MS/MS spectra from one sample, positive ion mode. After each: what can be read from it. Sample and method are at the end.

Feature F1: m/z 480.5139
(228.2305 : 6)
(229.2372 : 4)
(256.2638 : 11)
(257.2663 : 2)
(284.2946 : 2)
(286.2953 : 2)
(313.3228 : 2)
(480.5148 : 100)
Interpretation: C32H66NO+; most likely C32H65NO as [M+H]+. No structure assigned. tR 673 s.
Assigned peaks: 228.2305: C14H30NO+; 256.2638: C16H34NO+; 284.2946: C18H38NO+ loss of C14H28; 480.5148: C32H66NO+ precursor
Ranked candidates for C32H65NO [M+H]+: N-octadecyltetradecanamide, CCCCCCCCCCCCCCCCCCNC(=O)CCCCCCCCCCCCC, p=0.46; N-hexadecylhexadecanamide, CCCCCCCCCCCCCCCCNC(=O)CCCCCCCCCCCCCCC, p=0.16; none of these, p=0.38

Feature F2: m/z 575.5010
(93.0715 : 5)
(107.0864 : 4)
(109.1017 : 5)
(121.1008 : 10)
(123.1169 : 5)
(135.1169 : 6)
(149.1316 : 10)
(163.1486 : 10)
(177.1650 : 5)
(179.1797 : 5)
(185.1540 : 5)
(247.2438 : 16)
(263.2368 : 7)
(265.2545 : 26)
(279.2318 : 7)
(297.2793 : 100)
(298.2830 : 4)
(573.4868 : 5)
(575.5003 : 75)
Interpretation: C35H68NaO4+; most likely C35H68O4 as [M+Na]+. No structure assigned. Likely class: Fatty Acyls. tR 673 s.
Assigned peaks: 107.0864: C8H11+; 109.1017: C8H13+; 121.1008: C9H13+; 123.1169: C9H15+; 135.1169: C10H15+; 149.1316: C11H17+; 163.1486: C12H19+; 179.1797: C13H23+; 185.1540: C11H21O2+; 263.2368: C18H31O+; 279.2318: C18H31O2+; 297.2793: C19H37O2+; 575.5003: C35H68NaO4+ precursor
Ranked candidates for C35H68O4 [M+Na]+: 3-hexadecanoyloxypropyl hexadecanoate, CCCCCCCCCCCCCCCC(=O)OCCCOC(=O)CCCCCCCCCCCCCCC, p=0.08; 2-hexadecanoyloxypropyl hexadecanoate, CCCCCCCCCCCCCCCC(=O)OCC(C)OC(=O)CCCCCCCCCCCCCCC, p=0.05; methyl 18-hexadecanoyloxyoctadecanoate, CCCCCCCCCCCCCCCC(=O)OCCCCCCCCCCCCCCCCCC(=O)OC, p=0.05; none of these, p=0.82

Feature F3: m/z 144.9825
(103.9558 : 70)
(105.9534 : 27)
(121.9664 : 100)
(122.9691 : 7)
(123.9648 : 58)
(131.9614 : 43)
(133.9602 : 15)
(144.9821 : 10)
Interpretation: Reads as inorganic or metal-containing ion. tR 673 s.

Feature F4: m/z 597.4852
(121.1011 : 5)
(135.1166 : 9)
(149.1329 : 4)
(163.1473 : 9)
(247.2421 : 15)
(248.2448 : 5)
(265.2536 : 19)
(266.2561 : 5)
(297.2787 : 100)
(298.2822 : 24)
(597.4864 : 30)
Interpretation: Tentative composition C39H65O4+. This ion alone may not settle the call. tR 677 s.
Assigned peaks: 121.1011: C9H13+; 135.1166: C10H15+; 149.1329: C11H17+; 163.1473: C12H19+; 247.2421: C18H31+; 265.2536: C18H33O+; 297.2787: C19H37O2+; 597.4864: C39H65O4+ precursor

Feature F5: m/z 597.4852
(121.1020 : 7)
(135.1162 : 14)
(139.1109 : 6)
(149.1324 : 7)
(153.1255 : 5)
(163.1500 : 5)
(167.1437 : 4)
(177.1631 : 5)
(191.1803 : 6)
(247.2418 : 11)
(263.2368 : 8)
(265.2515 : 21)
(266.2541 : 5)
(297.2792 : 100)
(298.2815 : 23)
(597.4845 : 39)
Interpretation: Tentative composition C39H65O4+. This ion alone may not settle the call. tR 678 s.
Assigned peaks: 121.1020: C9H13+; 135.1162: C10H15+; 139.1109: C9H15O+; 149.1324: C11H17+; 167.1437: C11H19O+; 177.1631: C13H21+; 191.1803: C14H23+; 247.2418: C18H31+; 263.2368: C18H31O+; 265.2515: C18H33O+; 297.2792: C19H37O2+; 597.4845: C39H65O4+ precursor

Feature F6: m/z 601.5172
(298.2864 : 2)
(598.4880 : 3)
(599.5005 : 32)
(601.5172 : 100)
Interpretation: Tentative composition C37H70NaO4+. tR 681 s.

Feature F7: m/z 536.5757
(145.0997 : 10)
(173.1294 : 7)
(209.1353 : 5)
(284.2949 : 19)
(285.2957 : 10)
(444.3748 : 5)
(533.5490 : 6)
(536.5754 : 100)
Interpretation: Tentative composition C36H74NO+. tR 687 s.

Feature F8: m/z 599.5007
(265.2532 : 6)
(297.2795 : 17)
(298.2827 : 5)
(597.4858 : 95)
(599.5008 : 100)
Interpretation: C37H68NaO4+; most likely C37H68O4 as [M+Na]+. No structure assigned. tR 692 s.

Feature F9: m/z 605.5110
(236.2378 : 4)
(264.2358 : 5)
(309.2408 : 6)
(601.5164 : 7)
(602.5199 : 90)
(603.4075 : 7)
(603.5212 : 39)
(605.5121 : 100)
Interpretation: Reads as inorganic or metal-containing ion. tR 693 s.

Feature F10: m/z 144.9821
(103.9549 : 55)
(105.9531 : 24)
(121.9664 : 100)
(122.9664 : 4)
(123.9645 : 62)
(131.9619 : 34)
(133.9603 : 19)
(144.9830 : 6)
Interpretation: Reads as inorganic or metal-containing ion. tR 704 s.

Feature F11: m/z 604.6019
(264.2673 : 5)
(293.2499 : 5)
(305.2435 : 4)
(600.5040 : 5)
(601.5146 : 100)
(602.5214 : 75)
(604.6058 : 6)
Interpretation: Reads as inorganic or metal-containing ion. This scan alone may not settle the call. tR 706 s.

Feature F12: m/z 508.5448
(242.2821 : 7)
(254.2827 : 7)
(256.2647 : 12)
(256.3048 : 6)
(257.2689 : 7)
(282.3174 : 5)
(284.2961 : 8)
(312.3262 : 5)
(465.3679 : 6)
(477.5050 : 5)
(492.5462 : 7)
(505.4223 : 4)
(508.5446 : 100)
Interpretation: Tentatively N-hexadecyloctadecanamide, CCCCCCCCCCCCCCCCCC(=O)NCCCCCCCCCCCCCCCC or a related isomer (C34H69NO, [M+H]+). tR 712 s.

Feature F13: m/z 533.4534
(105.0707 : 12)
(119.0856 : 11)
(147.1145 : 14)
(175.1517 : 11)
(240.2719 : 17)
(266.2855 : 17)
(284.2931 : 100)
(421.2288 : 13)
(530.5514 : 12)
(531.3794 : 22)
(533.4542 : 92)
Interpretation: Tentative composition C32H62NaO4+. This ion alone may not settle the call. Some main peaks are unassigned, so the spectrum may be mixed. tR 712 s.

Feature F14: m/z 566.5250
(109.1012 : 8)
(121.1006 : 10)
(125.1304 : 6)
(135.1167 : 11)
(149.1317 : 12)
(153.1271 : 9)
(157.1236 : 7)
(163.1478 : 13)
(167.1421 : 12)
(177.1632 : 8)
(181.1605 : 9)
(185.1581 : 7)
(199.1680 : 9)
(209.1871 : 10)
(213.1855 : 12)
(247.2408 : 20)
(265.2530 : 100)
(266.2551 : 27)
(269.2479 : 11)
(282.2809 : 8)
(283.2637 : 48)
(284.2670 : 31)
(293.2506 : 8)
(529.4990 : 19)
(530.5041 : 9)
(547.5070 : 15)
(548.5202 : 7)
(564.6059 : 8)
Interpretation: Fragments with one fitting formula: 163.1478 C12H19+, 149.1317 C11H17+, 135.1167 C10H15+, 121.1006 C9H13+, 109.1012 C8H13+. tR 715 s.

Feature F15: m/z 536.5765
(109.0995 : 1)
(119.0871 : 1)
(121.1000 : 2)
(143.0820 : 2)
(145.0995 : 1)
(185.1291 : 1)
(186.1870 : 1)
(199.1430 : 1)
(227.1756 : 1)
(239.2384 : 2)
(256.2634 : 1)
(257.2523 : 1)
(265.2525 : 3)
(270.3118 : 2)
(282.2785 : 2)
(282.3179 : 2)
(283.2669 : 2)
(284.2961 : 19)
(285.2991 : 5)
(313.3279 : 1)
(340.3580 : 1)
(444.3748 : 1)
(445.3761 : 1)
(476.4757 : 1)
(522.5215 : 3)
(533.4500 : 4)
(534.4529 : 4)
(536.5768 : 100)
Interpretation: Tentatively N-octadecyloctadecanamide, CCCCCCCCCCCCCCCCCCNC(=O)CCCCCCCCCCCCCCCCC or a related isomer (C36H73NO, [M+H]+). Likely class: Fatty Acyls. tR 716 s.
Assigned peaks: 256.2634: C16H34NO+; 265.2525: C18H33O+; 282.2785: C18H36NO+; 284.2961: C18H38NO+; 340.3580: C22H46NO+ loss of C14H28; 536.5768: C36H74NO+ precursor
Ranked candidates for C36H73NO [M+H]+: N-octadecyloctadecanamide, CCCCCCCCCCCCCCCCCCNC(=O)CCCCCCCCCCCCCCCCC, p=0.68; none of these, p=0.32

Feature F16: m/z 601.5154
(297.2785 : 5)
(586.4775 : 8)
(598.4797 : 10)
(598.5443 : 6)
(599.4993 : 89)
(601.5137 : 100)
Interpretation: Tentative composition C37H70NaO4+. tR 717 s.

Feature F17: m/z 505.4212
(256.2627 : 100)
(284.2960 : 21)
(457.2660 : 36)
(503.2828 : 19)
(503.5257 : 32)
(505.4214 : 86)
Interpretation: Tentative composition C27H57N2O6+. tR 719 s.
Assigned peaks: 256.2627: C16H34NO+; 284.2960: C18H38NO+; 505.4214: C27H57N2O6+ precursor
Ranked candidates for C27H56N2O6 [M+H]+: CCCCCCN(CCCCCC)CCOCCOCCOCCOCCNC(=O)OC(C)(C)C, p=0.11; none of these, p=0.89

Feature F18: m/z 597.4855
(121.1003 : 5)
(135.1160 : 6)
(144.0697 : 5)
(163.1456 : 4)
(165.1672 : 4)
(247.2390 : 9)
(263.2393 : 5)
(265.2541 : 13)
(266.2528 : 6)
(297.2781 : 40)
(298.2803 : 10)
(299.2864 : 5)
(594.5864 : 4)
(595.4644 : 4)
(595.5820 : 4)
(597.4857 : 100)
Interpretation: Fragments with one fitting formula: 135.1160 C10H15+, 121.1003 C9H13+. tR 721 s.

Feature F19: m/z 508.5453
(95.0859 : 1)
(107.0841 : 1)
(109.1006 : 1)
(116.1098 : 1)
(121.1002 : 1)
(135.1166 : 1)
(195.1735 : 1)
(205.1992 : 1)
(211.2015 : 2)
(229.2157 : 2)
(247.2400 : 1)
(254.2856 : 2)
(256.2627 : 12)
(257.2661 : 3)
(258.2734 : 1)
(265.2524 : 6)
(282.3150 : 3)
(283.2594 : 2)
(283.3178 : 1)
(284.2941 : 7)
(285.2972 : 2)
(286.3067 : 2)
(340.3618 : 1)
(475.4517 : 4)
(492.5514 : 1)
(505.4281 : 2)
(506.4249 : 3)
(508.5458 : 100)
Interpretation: C34H70NO+; most likely C34H69NO as [M+H]+. No structure assigned. tR 723 s.
Assigned peaks: 95.0859: C7H11+; 109.1006: C8H13+; 121.1002: C9H13+; 135.1166: C10H15+; 195.1735: C13H23O+; 254.2856: C17H36N+; 256.2627: C16H34NO+; 265.2524: C18H33O+; 282.3150: C19H40N+; 284.2941: C18H38NO+; 508.5458: C34H70NO+ precursor
Ranked candidates for C34H69NO [M+H]+: N-octadecylhexadecanamide, CCCCCCCCCCCCCCCCCCNC(=O)CCCCCCCCCCCCCCC, p=0.45; N-hexadecyloctadecanamide, CCCCCCCCCCCCCCCCCC(=O)NCCCCCCCCCCCCCCCC, p=0.05; none of these, p=0.50

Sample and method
Mass spectrometer: maXis
Study design: Fecal samples from people with cystic fibrosis were profiled by LC-MS for GNPS analysis.
This injection: run type: blank
Dataset: CF Fecal study
MassIVE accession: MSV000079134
